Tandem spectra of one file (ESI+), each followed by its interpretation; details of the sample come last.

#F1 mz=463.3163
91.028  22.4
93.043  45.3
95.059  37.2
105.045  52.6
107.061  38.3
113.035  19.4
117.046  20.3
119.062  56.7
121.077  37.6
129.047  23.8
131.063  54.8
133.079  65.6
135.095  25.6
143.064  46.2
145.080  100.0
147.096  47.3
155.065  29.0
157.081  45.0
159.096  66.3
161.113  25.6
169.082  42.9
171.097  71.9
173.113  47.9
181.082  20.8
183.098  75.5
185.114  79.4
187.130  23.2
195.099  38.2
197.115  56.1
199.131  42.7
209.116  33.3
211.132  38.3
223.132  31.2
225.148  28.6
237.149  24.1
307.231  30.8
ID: Fragments with one fitting formula: 113.035 C4H5N2O2+, 107.061 C6H7N2+, 105.045 C6H5N2+. Observed at 277 s.

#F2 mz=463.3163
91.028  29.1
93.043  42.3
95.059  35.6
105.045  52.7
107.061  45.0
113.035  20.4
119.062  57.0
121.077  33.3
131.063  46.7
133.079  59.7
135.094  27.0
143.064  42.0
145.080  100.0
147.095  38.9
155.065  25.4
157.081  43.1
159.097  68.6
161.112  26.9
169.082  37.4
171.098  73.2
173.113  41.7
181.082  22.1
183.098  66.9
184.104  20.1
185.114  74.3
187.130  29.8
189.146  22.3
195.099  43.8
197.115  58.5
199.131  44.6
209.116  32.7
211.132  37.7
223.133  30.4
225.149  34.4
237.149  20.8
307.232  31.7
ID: Fragments with one fitting formula: 107.061 C6H7N2+, 105.045 C6H5N2+. Observed at 279 s.

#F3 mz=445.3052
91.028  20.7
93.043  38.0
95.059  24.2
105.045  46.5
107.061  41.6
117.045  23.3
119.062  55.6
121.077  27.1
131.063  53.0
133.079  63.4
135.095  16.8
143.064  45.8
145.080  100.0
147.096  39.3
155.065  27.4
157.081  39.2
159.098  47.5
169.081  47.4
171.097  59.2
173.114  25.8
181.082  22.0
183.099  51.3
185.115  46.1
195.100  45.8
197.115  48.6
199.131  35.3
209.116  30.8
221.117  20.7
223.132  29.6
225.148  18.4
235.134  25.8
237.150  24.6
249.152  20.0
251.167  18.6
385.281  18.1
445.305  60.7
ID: Fragments with one fitting formula: 117.045 C7H5N2+, 107.061 C6H7N2+, 105.045 C6H5N2+. Observed at 279 s.

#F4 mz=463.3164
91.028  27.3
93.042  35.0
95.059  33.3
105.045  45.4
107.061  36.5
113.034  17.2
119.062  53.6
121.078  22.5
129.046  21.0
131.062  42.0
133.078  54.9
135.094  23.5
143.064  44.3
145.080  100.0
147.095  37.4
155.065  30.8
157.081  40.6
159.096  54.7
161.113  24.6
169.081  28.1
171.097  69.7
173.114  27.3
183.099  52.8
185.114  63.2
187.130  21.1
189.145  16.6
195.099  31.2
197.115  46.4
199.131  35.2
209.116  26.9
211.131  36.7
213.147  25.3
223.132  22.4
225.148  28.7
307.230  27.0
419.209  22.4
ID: Fragments with one fitting formula: 113.034 C4H5N2O2+, 105.045 C6H5N2+. Observed at 281 s.

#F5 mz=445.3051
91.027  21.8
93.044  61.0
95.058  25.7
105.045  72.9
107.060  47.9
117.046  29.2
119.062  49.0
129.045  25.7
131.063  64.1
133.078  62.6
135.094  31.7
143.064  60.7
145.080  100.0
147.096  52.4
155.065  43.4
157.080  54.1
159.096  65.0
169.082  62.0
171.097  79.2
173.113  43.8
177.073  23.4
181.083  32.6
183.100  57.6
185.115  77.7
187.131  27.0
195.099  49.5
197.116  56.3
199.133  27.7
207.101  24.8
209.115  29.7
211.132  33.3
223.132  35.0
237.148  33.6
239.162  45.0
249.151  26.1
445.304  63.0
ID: Fragments with one fitting formula: 129.045 C8H5N2+, 105.045 C6H5N2+. Observed at 284 s.

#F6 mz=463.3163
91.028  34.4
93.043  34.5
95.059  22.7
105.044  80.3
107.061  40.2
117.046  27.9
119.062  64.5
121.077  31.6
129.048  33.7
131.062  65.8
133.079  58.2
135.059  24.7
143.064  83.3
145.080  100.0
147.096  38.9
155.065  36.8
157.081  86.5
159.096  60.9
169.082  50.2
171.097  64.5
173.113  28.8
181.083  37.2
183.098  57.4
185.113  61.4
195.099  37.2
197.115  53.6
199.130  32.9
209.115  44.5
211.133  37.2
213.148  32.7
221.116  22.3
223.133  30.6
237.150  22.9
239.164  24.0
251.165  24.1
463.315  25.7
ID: Fragments with one fitting formula: 107.061 C6H7N2+, 105.044 C6H5N2+. Observed at 289 s.

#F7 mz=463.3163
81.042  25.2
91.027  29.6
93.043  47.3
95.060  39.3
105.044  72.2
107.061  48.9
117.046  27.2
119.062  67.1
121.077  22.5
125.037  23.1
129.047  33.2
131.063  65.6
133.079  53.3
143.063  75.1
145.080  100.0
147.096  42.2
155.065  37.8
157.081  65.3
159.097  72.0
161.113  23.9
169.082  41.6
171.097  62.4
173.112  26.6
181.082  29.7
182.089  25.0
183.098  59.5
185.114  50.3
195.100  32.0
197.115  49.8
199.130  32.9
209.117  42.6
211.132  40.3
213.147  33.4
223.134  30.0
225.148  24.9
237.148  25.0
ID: Fragments with one fitting formula: 107.061 C6H7N2+, 105.044 C6H5N2+, 95.060 C5H7N2+. Observed at 290 s.

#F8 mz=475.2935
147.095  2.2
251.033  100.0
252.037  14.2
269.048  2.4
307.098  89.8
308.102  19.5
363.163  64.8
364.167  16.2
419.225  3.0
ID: Best ion formula, uncertain: C26H35N8O+. Another ion of the same compound would help confirm this. Much of the strong signal is not assigned to this ion. Observed at 340 s.

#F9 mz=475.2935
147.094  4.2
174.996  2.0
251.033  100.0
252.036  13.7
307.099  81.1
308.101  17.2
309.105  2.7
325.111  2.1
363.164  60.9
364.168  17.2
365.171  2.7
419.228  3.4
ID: Best ion formula, uncertain: C26H35N8O+. Another ion of the same compound would help confirm this. Much of the strong signal is not assigned to this ion. Observed at 343 s.

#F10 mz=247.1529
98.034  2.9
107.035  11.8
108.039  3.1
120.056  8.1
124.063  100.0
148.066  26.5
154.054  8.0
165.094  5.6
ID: No annotation. Observed at 386 s.

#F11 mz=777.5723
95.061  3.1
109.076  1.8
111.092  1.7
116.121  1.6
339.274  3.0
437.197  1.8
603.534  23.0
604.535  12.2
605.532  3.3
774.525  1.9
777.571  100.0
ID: Fragments with one fitting formula: 109.076 C6H9N2+, 95.061 C5H7N2+. Observed at 411 s.

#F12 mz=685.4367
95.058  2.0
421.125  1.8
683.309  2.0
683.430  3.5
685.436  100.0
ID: Ion formula C42H63NaO4P+; adduct and structure open. Another ion of the same compound would help confirm this. Observed at 411 s.

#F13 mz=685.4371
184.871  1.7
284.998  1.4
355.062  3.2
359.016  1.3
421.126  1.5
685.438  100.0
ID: Ion formula C42H63NaO4P+; adduct and structure open. Another ion of the same compound would help confirm this. Observed at 412 s.

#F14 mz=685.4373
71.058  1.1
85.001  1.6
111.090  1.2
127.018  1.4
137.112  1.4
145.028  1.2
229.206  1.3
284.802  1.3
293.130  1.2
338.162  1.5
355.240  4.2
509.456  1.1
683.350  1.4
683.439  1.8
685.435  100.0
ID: Ion formula C42H63NaO4P+; adduct and structure open. Another ion of the same compound would help confirm this. Observed at 417 s.

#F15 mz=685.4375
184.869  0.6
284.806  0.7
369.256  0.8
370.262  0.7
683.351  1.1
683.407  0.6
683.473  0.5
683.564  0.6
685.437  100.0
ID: Best ion formula, uncertain: C37H67O7P2+. A better scan would help confirm this. Observed at 431 s.

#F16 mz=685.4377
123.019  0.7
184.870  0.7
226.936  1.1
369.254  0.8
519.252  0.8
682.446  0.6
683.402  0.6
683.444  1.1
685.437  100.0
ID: Best ion formula, uncertain: C37H67O7P2+. A better scan would help confirm this. Observed at 433 s.

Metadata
Organism: Staphylococcus sp.
Mass spectrometer: impact HD
Material: culture extract of skin isolate
Medium: TSB
Extract: SPE HLB, 100% MeOH elution
Setting: human skin isolate
Dataset: Human Skin Microbiome Isolates
Tags: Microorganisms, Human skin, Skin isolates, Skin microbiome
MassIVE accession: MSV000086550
